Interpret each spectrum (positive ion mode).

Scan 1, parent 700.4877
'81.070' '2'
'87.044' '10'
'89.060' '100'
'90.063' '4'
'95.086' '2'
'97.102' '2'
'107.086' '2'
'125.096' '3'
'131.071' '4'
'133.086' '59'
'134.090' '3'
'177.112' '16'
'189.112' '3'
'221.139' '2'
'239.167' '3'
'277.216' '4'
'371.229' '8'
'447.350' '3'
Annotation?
By mass alone: 89.060 C4H9O2+, 87.044 C4H7O2+. Possible markers: 89.060 (polyethylene glycol unit). No formula scored well. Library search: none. RT 3.2 min.

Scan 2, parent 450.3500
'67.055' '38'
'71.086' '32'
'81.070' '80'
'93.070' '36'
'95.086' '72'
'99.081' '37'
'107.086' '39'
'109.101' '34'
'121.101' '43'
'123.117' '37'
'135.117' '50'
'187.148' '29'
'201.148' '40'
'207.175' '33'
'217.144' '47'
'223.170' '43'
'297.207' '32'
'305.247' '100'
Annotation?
By mass alone: 135.117 C10H15+, 123.117 C9H15+, 121.101 C9H13+, 109.101 C8H13+, 107.086 C8H11+, 95.086 C7H11+, 93.070 C7H9+, 81.070 C6H9+, 71.086 C5H11+, 67.055 C5H7+. No formula scored well. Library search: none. RT 3.2 min.

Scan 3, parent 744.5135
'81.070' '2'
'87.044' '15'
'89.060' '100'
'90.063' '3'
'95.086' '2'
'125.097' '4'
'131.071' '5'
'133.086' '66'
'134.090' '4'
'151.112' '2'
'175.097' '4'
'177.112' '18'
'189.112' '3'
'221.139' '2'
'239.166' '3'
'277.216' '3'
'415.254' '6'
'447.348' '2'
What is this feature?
By mass alone: 89.060 C4H9O2+, 87.044 C4H7O2+. Possible markers: 89.060 (polyethylene glycol unit). No formula scored well. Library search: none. RT 3.2 min.

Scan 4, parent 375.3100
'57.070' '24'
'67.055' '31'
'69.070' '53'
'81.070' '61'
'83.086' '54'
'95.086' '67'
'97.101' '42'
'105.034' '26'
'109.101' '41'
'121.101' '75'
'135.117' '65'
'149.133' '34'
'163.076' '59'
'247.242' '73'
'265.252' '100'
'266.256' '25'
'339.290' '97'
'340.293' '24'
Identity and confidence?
Likely the lipid MG 18:0;O (C21H42O5, [M+H]+). Confidence 0.86. RT 4.3 min.
Peaks: 339.290: C21H39O3+ loss of 2 H2O; 265.252: C18H33O+ loss of C3H10O4; 247.242: C18H31+ loss of C3H12O5; 149.133: C11H17+; 135.117: C10H15+; 121.101: C9H13+; 109.101: C8H13+; 105.034: C7H5O+; 97.101: C7H13+; 95.086: C7H11+; 83.086: C6H11+; 81.070: C6H9+; 69.070: C5H9+; 67.055: C5H7+; 57.070: C4H9+

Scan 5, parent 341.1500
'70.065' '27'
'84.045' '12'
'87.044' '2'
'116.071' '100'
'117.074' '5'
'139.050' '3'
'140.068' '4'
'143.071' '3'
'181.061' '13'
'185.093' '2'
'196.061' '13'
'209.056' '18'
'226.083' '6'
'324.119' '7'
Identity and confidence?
Candidate ion formulas, none certain: C19H21N2O4+ (score 0.80, explains 78%). If right, neutral C19H20N2O4, [M+H]+. If C19H21N2O4+: peaks explained: 209.056 C9H9N2O4+, 196.061 C9H10NO4+, 181.061 C8H9N2O3+, 116.071 C5H10NO2+, 84.045 C4H6NO+, 70.065 C4H8N+. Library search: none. RT 0.5 min.

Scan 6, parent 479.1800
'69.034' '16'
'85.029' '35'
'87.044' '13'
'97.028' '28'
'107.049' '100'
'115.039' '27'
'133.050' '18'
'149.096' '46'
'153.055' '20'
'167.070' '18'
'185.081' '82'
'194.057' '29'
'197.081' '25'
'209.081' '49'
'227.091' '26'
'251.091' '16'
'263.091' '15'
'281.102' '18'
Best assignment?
[M+H]+ of C20H30O13; probably Kelampayoside A, COc1cc(OC2OC(COC3OCC(O)(CO)C3O)C(O)C(O)C2O)cc(OC)c1OC or a near isomer. Confidence 0.86. RT 1.7 min.
Peaks: 281.102: C14H17O6+ loss of C6H14O7; 263.091: C14H15O5+; 251.091: C13H15O5+; 227.091: C11H15O5+; 209.081: C11H13O4+; 197.081: C10H13O4+; 194.057: C10H10O4+•; 185.081: C9H13O4+; 167.070: C9H11O3+; 153.055: C8H9O3+; 149.096: C10H13O+; 133.050: C5H9O4+; 115.039: C5H7O3+; 107.049: C7H7O+; 97.028: C5H5O2+; 87.044: C4H7O2+; 85.029: C4H5O2+; 69.034: C4H5O+

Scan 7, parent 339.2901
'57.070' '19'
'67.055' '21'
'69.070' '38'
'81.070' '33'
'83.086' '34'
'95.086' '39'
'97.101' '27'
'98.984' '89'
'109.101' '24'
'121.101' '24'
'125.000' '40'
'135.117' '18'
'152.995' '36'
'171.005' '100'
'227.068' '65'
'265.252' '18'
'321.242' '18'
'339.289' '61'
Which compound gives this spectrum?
Composition C21H39O3+; not identified further. May be an in-source fragment. Confidence 1.00. RT 4.3 min.
Peaks: 339.289: precursor; 265.252: C18H33O+ loss of C3H6O2; 135.117: C10H15+; 121.101: C9H13+; 109.101: C8H13+; 97.101: C7H13+; 95.086: C7H11+; 83.086: C6H11+; 81.070: C6H9+; 69.070: C5H9+; 67.055: C5H7+; 57.070: C4H9+

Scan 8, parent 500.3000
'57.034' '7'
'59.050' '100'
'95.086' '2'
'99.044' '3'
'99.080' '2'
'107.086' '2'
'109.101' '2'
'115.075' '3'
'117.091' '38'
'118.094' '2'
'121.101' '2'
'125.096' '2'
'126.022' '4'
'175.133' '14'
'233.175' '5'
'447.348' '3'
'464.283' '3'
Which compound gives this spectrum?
By mass alone: 59.050 C3H7O+, 57.034 C3H5O+. Candidate ion formulas, none certain: C29H42NO6+ (score 0.47, explains 83%); C22H47NO9P+ (score 0.20, explains 90%). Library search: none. RT 3.1 min.

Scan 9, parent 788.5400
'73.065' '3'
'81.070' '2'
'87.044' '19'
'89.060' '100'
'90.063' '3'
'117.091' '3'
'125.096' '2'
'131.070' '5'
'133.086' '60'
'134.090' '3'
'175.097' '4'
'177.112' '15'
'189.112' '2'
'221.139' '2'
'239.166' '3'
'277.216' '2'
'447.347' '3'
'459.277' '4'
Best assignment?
By mass alone: 89.060 C4H9O2+, 87.044 C4H7O2+. Possible markers: 89.060 (polyethylene glycol unit). No formula scored well. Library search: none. RT 3.2 min.

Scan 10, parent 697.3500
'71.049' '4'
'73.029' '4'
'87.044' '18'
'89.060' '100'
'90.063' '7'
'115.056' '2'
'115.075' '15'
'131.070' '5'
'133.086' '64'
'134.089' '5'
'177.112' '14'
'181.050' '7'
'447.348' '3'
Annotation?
By mass alone: 89.060 C4H9O2+, 87.044 C4H7O2+. Possible markers: 89.060 (polyethylene glycol unit). No formula scored well. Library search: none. RT 2.2 min.

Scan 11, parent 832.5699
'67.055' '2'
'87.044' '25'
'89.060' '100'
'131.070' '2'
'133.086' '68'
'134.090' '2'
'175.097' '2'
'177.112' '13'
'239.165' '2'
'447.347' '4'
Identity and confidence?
Tentative composition C44H83NO11P+. Confidence 0.58. RT 3.2 min.
Peaks: 447.347: C28H47O4+; 87.044: C4H7O2+

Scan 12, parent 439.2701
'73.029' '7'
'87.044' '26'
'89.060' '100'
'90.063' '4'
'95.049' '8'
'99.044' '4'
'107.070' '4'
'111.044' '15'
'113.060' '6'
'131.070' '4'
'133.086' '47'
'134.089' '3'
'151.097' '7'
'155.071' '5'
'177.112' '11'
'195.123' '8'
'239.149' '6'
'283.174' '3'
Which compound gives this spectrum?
By mass alone: 89.060 C4H9O2+, 87.044 C4H7O2+, 73.029 C3H5O2+. Possible markers: 89.060 (polyethylene glycol unit). Candidate ion formulas, none certain: C24H39O7+ (score 0.31, explains 94%). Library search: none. RT 2.1 min.

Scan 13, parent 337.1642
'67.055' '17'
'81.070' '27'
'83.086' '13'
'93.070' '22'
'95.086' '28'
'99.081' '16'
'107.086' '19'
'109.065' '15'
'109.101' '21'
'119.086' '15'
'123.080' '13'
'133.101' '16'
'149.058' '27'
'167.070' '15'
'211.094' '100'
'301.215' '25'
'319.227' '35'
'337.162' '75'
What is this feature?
Likely formula C16H26O6 ([M+Na]+, ion C16H26NaO6+). Confidence 0.82. RT 3.1 min.
Peaks: 337.162: precursor; 211.094: C9H16NaO4+ loss of C7H10O2; 167.070: C9H11O3+ loss of C7H15NaO3; 149.058: C7H10NaO2+ loss of C9H16O4; 133.101: C10H13+; 123.080: C8H11O+; 119.086: C9H11+; 109.101: C8H13+; 109.065: C7H9O+; 107.086: C8H11+; 99.081: C6H11O+; 95.086: C7H11+; 93.070: C7H9+; 83.086: C6H11+; 81.070: C6H9+; 67.055: C5H7+

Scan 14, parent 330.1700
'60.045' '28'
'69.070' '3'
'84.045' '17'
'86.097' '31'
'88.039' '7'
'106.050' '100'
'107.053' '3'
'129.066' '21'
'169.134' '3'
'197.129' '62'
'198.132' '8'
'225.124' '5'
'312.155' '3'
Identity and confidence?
By mass alone: 129.066 C5H9N2O2+, 106.050 C3H8NO3+, 88.039 C3H6NO2+, 86.097 C5H12N+, 84.045 C4H6NO+, 60.045 C2H6NO+. Possible markers: 86.097 (leucine or isoleucine immonium), 84.045 (glutamate or glutamine fragment). No formula scored well. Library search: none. RT 1.2 min.

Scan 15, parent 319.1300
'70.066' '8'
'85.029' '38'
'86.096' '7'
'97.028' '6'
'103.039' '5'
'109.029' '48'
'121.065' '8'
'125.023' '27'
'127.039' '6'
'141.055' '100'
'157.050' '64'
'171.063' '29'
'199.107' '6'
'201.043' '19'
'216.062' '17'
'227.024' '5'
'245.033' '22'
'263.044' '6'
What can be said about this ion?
By mass alone: 103.039 C4H7O3+, 86.096 C5H12N+, 85.029 C4H5O2+, 70.066 C4H8N+. No formula scored well. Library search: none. RT 0.6 min.

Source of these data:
Organism or sample type: Homo sapiens
Instrument: Q Exactive
Method: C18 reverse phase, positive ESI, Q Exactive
Material: feces
Time: day 6
Extract: ethanol-water (9:1)
Repository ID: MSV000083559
